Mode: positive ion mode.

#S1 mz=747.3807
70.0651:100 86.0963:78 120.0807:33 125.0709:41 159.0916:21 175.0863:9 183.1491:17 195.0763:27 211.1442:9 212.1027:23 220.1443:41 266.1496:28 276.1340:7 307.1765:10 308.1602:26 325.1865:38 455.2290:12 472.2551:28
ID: C38H51N8O8+; most likely C38H50N8O8 as [M+H]+. No structure assigned. Estimated probability 0.78. RT 4.8 min.
Annotated peaks: 70.0651 C4H8N+ | 86.0963 C5H12N+ | 120.0807 C8H10N+ | 125.0709 C6H9N2O+ | 159.0916 C10H11N2+ | 175.0863 C10H11N2O+ | 183.1491 C10H19N2O+ | 195.0763 C9H11N2O3+ | 211.1442 C11H19N2O2+ | 212.1027 C9H14N3O3+ | 220.1443 C12H18N3O+ | 266.1496 C13H20N3O3+ | 276.1340 C14H18N3O3+ | 307.1765 C15H23N4O3+ | 308.1602 C15H22N3O4+ | 472.2551 C24H34N5O5+

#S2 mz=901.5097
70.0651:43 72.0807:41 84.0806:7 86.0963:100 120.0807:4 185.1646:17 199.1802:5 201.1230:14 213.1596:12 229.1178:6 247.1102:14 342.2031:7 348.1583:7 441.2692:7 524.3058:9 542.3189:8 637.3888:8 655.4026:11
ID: By mass alone: 86.0963 C5H12N+, 84.0806 C5H10N+, 72.0807 C4H10N+, 70.0651 C4H8N+. RT 4.8 min.

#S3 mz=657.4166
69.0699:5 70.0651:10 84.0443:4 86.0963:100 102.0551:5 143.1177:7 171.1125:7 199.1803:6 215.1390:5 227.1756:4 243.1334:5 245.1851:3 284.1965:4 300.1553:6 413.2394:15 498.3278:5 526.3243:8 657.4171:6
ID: Tentative formulas, best first: C31H57N6O9+, score 0.24. By mass alone: 171.1125 C8H15N2O2+, 143.1177 C7H15N2O+, 86.0963 C5H12N+, 70.0651 C4H8N+, 69.0699 C5H9+. RT 4.8 min.

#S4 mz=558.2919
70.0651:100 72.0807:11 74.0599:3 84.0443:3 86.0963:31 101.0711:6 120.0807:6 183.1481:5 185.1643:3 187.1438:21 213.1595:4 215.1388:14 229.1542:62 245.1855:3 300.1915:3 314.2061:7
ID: C28H40N5O7+; most likely C28H39N5O7 as [M+H]+. No structure assigned. Estimated probability 0.73. RT 4.8 min.
Annotated peaks: 70.0651 C4H8N+ | 72.0807 C4H10N+ | 86.0963 C5H12N+ | 101.0711 C4H9N2O+ | 120.0807 C8H10N+ | 183.1481 C10H19N2O+ | 187.1438 C9H19N2O2+ | 215.1388 C10H19N2O3+ | 229.1542 C11H21N2O3+ | 314.2061 C15H28N3O4+
Candidates for C28H39N5O7 [M+H]+, with the chance of each: CCC(C)C(NC(=O)C1CCCN1C(=O)C(C)NC(=O)C(Cc1ccccc1)NC(=O)C1CCC(=O)N1)C(=O)O (in silico): 12% | CC(C)CC(NC(=O)C1CCCN1C(=O)C(C)NC(=O)C(Cc1ccccc1)NC(=O)C1CCC(=O)N1)C(=O)O (in silico): 5% | not listed: 83%

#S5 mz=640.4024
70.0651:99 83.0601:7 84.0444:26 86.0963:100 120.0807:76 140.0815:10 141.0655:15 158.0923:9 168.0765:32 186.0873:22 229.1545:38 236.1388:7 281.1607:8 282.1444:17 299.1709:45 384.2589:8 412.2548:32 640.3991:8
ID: C30H54N7O8+; most likely C30H53N7O8 as [M+H]+. No structure assigned. Estimated probability 0.77. RT 4.8 min.
Annotated peaks: 70.0651 C4H8N+ | 83.0601 C4H7N2+ | 84.0444 C4H6NO+ | 86.0963 C5H12N+ | 120.0807 C8H10N+ | 140.0815 C6H10N3O+ | 141.0655 C6H9N2O2+ | 158.0923 C6H12N3O2+ | 168.0765 C7H10N3O2+ | 186.0873 C7H12N3O3+ | 229.1545 C11H21N2O3+ | 236.1388 C12H18N3O2+ | 281.1607 C13H21N4O3+ | 282.1444 C13H20N3O4+ | 412.2548 C19H34N5O5+ | 640.3991 C30H54N7O8+ (precursor)

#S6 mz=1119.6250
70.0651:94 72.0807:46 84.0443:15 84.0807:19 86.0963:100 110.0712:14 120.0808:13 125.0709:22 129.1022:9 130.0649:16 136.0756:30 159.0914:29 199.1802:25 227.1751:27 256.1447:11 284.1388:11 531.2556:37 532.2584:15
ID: Best ion formula, uncertain: C56H84N11O13+. What was isolated is the M+1 isotope of that ion. Estimated probability 0.76. RT 4.8 min.

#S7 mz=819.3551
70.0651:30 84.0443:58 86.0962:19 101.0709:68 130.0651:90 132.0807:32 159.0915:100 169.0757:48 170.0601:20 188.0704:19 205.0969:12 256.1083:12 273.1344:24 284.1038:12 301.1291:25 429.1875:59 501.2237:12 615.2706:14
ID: By mass alone: 159.0915 C10H11N2+, 132.0807 C9H10N+, 130.0651 C9H8N+, 101.0709 C4H9N2O+, 86.0962 C5H12N+, 84.0443 C4H6NO+, 70.0651 C4H8N+. RT 4.8 min.

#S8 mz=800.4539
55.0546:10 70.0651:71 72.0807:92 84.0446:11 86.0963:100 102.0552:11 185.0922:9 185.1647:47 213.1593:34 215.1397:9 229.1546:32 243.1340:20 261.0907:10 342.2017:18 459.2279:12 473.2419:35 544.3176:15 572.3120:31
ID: By mass alone: 102.0552 C4H8NO2+, 86.0963 C5H12N+, 84.0446 C4H6NO+, 72.0807 C4H10N+, 70.0651 C4H8N+, 55.0546 C4H7+. RT 4.8 min.

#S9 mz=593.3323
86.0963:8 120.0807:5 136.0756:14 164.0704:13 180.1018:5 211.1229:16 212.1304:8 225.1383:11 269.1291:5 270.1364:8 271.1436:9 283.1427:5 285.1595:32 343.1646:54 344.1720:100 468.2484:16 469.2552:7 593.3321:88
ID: C33H45N4O6+; most likely C33H44N4O6 as [M+H]+. No structure assigned. Class: Tetrapyrroles and derivatives. Estimated probability 0.74. RT 4.9 min.
Annotated peaks: 86.0963 C5H12N+ | 120.0807 C8H10N+ | 136.0756 C8H10NO+ | 164.0704 C9H10NO2+ | 180.1018 C10H14NO2+ | 211.1229 C14H15N2+ | 225.1383 C15H17N2+ | 269.1291 C16H17N2O2+ | 271.1436 C16H19N2O2+ | 285.1595 C17H21N2O2+ | 343.1646 C19H23N2O4+ | 344.1720 C19H24N2O4+• | 468.2484 C26H34N3O5+ | 593.3321 C33H45N4O6+ (precursor)
Candidates for C33H44N4O6 [M+H]+, with the chance of each: CCC1=C(C)C(CC2=NC(=Cc3[nH]c(CC4NC(=O)C(C)C4CC)c(C)c3CCC(=O)O)C(CCC(=O)O)=C2C)NC1=O (in silico): 17% | not listed: 83%

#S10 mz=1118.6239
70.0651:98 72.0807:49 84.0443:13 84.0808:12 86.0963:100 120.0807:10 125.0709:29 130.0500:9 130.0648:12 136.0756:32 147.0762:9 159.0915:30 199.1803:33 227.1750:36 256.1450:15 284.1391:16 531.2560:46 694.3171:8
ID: C56H84N11O13+; most likely C56H83N11O13 as [M+H]+. No structure assigned. Estimated probability 0.72. RT 4.9 min.
Annotated peaks: 70.0651 C4H8N+ | 72.0807 C4H10N+ | 84.0443 C4H6NO+ | 84.0808 C5H10N+ | 86.0963 C5H12N+ | 120.0807 C8H10N+ | 125.0709 C6H9N2O+ | 130.0500 C5H8NO3+ | 130.0648 C9H8N+ | 136.0756 C8H10NO+ | 147.0762 C5H11N2O3+ | 159.0915 C10H11N2+ | 199.1803 C11H23N2O+ | 227.1750 C12H23N2O2+ | 256.1450 C15H18N3O+ | 284.1391 C16H18N3O2+
Candidates for C56H83N11O13 [M+H]+, with the chance of each: CC(C)CC(N)C(=O)NC(CC(C)C)C(=O)NC(C(=O)NC(C(=O)NC(Cc1ccc(O)cc1)C(=O)N1CCCC1C(=O)NC(Cc1c[nH]c2ccccc12)C(=O)NC(C(=O)NC(CCC(N)=O)C(=O)O)C(C)O)C(C)C)C(C)C (in silico): 16% | not listed: 84%

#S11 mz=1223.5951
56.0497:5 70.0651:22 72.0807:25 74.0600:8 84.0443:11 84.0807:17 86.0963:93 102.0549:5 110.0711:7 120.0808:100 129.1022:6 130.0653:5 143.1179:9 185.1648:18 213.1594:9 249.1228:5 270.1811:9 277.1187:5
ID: Best ion formula, uncertain: C63H79N14O12+. Another ion of the same compound would help confirm this. Estimated probability 0.77. RT 4.9 min.
Annotated peaks: 56.0497 C3H6N+ | 70.0651 C4H8N+ | 72.0807 C4H10N+ | 74.0600 C3H8NO+ | 84.0443 C4H6NO+ | 84.0807 C5H10N+ | 86.0963 C5H12N+ | 102.0549 C4H8NO2+ | 110.0711 C5H8N3+ | 120.0808 C8H10N+ | 129.1022 C6H13N2O+ | 130.0653 C9H8N+ | 143.1179 C7H15N2O+ | 185.1648 C10H21N2O+ | 213.1594 C11H21N2O2+ | 249.1228 C13H17N2O3+ | 270.1811 C13H24N3O3+

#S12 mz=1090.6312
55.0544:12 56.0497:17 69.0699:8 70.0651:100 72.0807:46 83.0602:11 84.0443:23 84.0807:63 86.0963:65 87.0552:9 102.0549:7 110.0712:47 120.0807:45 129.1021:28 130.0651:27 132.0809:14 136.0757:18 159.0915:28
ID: By mass alone: 159.0915 C10H11N2+, 136.0757 C8H10NO+, 132.0809 C9H10N+, 130.0651 C9H8N+, 129.1021 C6H13N2O+, 120.0807 C8H10N+, 110.0712 C5H8N3+, 102.0549 C4H8NO2+, 87.0552 C3H7N2O+, 86.0963 C5H12N+, 84.0807 C5H10N+, 84.0443 C4H6NO+, 83.0602 C4H7N2+, 72.0807 C4H10N+, 70.0651 C4H8N+, 69.0699 C5H9+, 56.0497 C3H6N+, 55.0544 C4H7+. RT 4.9 min.

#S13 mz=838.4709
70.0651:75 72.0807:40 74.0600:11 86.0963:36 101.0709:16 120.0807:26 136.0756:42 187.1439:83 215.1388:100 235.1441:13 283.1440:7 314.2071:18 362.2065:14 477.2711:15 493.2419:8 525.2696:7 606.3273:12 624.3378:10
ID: C43H64N7O10+; most likely C43H63N7O10 as [M+H]+. No structure assigned. Estimated probability 0.72. RT 4.9 min.
Annotated peaks: 70.0651 C4H8N+ | 72.0807 C4H10N+ | 74.0600 C3H8NO+ | 86.0963 C5H12N+ | 101.0709 C4H9N2O+ | 120.0807 C8H10N+ | 136.0756 C8H10NO+ | 187.1439 C9H19N2O2+ | 215.1388 C10H19N2O3+ | 235.1441 C13H19N2O2+ | 283.1440 C17H19N2O2+ | 314.2071 C15H28N3O4+ | 362.2065 C19H28N3O4+ | 477.2711 C24H37N4O6+ | 624.3378 C33H46N5O7+

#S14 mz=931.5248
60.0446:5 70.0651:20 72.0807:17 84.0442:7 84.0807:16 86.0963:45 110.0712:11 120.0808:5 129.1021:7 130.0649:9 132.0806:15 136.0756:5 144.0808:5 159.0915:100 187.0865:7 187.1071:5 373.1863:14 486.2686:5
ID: C44H71N10O12+; most likely C44H70N10O12 as [M+H]+. No structure assigned. Estimated probability 0.74. RT 4.9 min.
Annotated peaks: 60.0446 C2H6NO+ | 70.0651 C4H8N+ | 72.0807 C4H10N+ | 84.0442 C4H6NO+ | 84.0807 C5H10N+ | 86.0963 C5H12N+ | 110.0712 C5H8N3+ | 120.0808 C8H10N+ | 129.1021 C6H13N2O+ | 130.0649 C9H8N+ | 132.0806 C9H10N+ | 136.0756 C8H10NO+ | 144.0808 C10H10N+ | 159.0915 C10H11N2+ | 187.0865 C11H11N2O+ | 187.1071 C8H15N2O3+ | 486.2686 C24H40NO9+
Candidates for C44H70N10O12 [M+H]+, with the chance of each: CC(C)CC(NC(=O)C(CC(C)C)NC(=O)C(CO)NC(=O)CNC(=O)CNC(=O)C(CC(C)C)NC(=O)C(Cc1c[nH]c2ccccc12)NC(=O)C(NC(=O)C(N)CO)C(C)C)C(=O)O: 16% | not listed: 84%

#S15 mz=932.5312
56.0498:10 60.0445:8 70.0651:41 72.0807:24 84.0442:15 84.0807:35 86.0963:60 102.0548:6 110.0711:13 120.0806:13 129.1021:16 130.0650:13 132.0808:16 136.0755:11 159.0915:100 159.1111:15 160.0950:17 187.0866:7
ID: Best ion formula, uncertain: C44H71N10O12+. What was isolated is the M+1 isotope of that ion. Estimated probability 0.84. RT 4.9 min.

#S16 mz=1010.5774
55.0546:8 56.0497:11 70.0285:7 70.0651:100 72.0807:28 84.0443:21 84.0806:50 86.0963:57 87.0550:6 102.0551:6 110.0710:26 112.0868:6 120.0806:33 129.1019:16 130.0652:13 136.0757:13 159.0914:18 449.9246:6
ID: By mass alone: 159.0914 C10H11N2+, 136.0757 C8H10NO+, 130.0652 C9H8N+, 129.1019 C6H13N2O+, 120.0806 C8H10N+, 112.0868 C5H10N3+, 110.0710 C5H8N3+, 102.0551 C4H8NO2+, 87.0550 C3H7N2O+, 86.0963 C5H12N+, 84.0806 C5H10N+, 84.0443 C4H6NO+, 72.0807 C4H10N+, 70.0651 C4H8N+, 70.0285 C3H4NO+, 56.0497 C3H6N+, 55.0546 C4H7+. RT 4.9 min.

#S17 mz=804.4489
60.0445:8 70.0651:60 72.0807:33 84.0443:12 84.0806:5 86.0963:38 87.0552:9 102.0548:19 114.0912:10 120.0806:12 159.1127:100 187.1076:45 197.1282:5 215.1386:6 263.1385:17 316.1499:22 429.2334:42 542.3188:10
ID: Best ion formula, uncertain: C39H62N7O11+. Estimated probability 0.69. RT 4.9 min.
Annotated peaks: 60.0445 C2H6NO+ | 70.0651 C4H8N+ | 72.0807 C4H10N+ | 84.0443 C4H6NO+ | 84.0806 C5H10N+ | 86.0963 C5H12N+ | 87.0552 C3H7N2O+ | 102.0548 C4H8NO2+ | 114.0912 C6H12NO+ | 120.0806 C8H10N+ | 159.1127 C7H15N2O2+ | 187.1076 C8H15N2O3+ | 197.1282 C10H17N2O2+ | 215.1386 C10H19N2O3+ | 263.1385 C14H19N2O3+ | 316.1499 C13H22N3O6+ | 542.3188 C25H44N5O8+
Candidates for C39H61N7O11 [M+H]+, with the chance of each: CCC(C)C(NC(=O)C(CCC(=O)O)NC(=O)C(NC(=O)C(N)CO)C(C)C)C(=O)NC(C(=O)N1CCCC1C(=O)NC(Cc1ccccc1)C(=O)O)C(C)CC (in silico): 12% | not listed: 88%

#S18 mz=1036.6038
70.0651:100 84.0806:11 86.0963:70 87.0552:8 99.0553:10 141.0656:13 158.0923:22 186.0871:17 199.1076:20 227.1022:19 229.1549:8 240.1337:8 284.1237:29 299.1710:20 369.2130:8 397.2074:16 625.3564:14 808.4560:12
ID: By mass alone: 158.0923 C6H12N3O2+, 141.0656 C6H9N2O2+, 99.0553 C4H7N2O+, 87.0552 C3H7N2O+, 86.0963 C5H12N+, 84.0806 C5H10N+, 70.0651 C4H8N+. RT 5.0 min.

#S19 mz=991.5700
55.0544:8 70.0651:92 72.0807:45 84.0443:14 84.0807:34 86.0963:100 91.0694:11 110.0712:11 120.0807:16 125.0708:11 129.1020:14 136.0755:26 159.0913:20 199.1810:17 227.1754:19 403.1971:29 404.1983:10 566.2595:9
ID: C51H76N9O11+; most likely C51H75N9O11 as [M+H]+. No structure assigned. What was isolated is the M+1 isotope of that ion. Estimated probability 0.84. RT 5.0 min.

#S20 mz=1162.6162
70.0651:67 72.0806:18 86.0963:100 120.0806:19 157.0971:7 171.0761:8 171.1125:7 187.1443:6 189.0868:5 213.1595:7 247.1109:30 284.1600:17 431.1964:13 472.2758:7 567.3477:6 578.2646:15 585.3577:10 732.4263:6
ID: By mass alone: 171.1125 C8H15N2O2+, 171.0761 C7H11N2O3+, 157.0971 C7H13N2O2+, 120.0806 C8H10N+, 86.0963 C5H12N+, 72.0806 C4H10N+, 70.0651 C4H8N+. RT 5.0 min.

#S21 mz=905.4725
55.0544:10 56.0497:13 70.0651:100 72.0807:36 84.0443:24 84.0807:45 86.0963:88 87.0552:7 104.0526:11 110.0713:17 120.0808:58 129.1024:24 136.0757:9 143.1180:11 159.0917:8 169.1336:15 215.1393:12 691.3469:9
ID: By mass alone: 169.1336 C9H17N2O+, 159.0917 C10H11N2+, 143.1180 C7H15N2O+, 136.0757 C8H10NO+, 129.1024 C6H13N2O+, 120.0808 C8H10N+, 110.0713 C5H8N3+, 87.0552 C3H7N2O+, 86.0963 C5H12N+, 84.0807 C5H10N+, 84.0443 C4H6NO+, 72.0807 C4H10N+, 70.0651 C4H8N+, 56.0497 C3H6N+, 55.0544 C4H7+. RT 5.0 min.

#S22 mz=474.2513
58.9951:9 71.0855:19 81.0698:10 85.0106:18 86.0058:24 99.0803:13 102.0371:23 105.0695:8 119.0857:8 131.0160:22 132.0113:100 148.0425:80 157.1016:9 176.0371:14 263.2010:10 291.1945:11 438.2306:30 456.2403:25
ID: C23H40NO7S+; most likely C23H39NO7S as [M+H]+. No structure assigned. Estimated probability 0.86. RT 5.0 min.
Annotated peaks: 58.9951 C2H3S+ | 71.0855 C5H11+ | 81.0698 C6H9+ | 85.0106 C4H5S+ | 86.0058 C3H4NS+ | 99.0803 C6H11O+ | 102.0371 C4H8NS+ | 105.0695 C8H9+ | 119.0857 C9H11+ | 131.0160 C5H7O2S+ | 132.0113 C4H6NO2S+ | 148.0425 C5H10NO2S+ | 157.1016 C12H13+ | 176.0371 C6H10NO3S+ | 263.2010 C17H27O2+ | 291.1945 C18H27O3+ | 438.2306 C23H36NO5S+ | 456.2403 C23H38NO6S+

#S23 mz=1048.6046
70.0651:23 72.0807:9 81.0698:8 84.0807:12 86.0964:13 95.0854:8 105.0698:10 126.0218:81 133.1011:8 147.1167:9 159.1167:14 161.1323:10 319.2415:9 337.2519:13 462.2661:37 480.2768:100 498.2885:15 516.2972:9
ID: By mass alone: 161.1323 C12H17+, 159.1167 C12H15+, 147.1167 C11H15+, 133.1011 C10H13+, 105.0698 C8H9+, 95.0854 C7H11+, 86.0964 C5H12N+, 84.0807 C5H10N+, 81.0698 C6H9+, 72.0807 C4H10N+, 70.0651 C4H8N+. RT 5.0 min.

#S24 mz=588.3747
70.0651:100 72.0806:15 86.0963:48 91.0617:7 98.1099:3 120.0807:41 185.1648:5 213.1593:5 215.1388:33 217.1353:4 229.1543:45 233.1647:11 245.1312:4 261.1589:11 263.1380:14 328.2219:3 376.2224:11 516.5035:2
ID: C31H50N5O6+; most likely C31H49N5O6 as [M+H]+. No structure assigned. Estimated probability 0.72. RT 5.0 min.
Annotated peaks: 70.0651 C4H8N+ | 72.0806 C4H10N+ | 86.0963 C5H12N+ | 120.0807 C8H10N+ | 185.1648 C10H21N2O+ | 213.1593 C11H21N2O2+ | 215.1388 C10H19N2O3+ | 229.1543 C11H21N2O3+ | 233.1647 C14H21N2O+ | 261.1589 C15H21N2O2+ | 263.1380 C14H19N2O3+ | 376.2224 C20H30N3O4+

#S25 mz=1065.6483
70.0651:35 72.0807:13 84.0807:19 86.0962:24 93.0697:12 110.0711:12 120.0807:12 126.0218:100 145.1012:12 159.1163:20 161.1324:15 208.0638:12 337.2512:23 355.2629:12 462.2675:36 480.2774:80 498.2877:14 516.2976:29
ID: By mass alone: 161.1324 C12H17+, 159.1163 C12H15+, 145.1012 C11H13+, 120.0807 C8H10N+, 110.0711 C5H8N3+, 93.0697 C7H9+, 86.0962 C5H12N+, 84.0807 C5H10N+, 72.0807 C4H10N+, 70.0651 C4H8N+. RT 5.0 min.

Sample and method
Organism or sample type: Mus musculus
Mass spectrometer: Q Exactive
Study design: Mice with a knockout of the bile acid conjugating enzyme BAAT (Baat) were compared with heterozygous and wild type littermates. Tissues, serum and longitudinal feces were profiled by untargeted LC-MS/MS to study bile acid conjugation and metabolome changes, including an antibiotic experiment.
Extract: 70% methanol
Material: duodenum
Genotype: wild type
Data set: BAAT knockout mouse metabolome
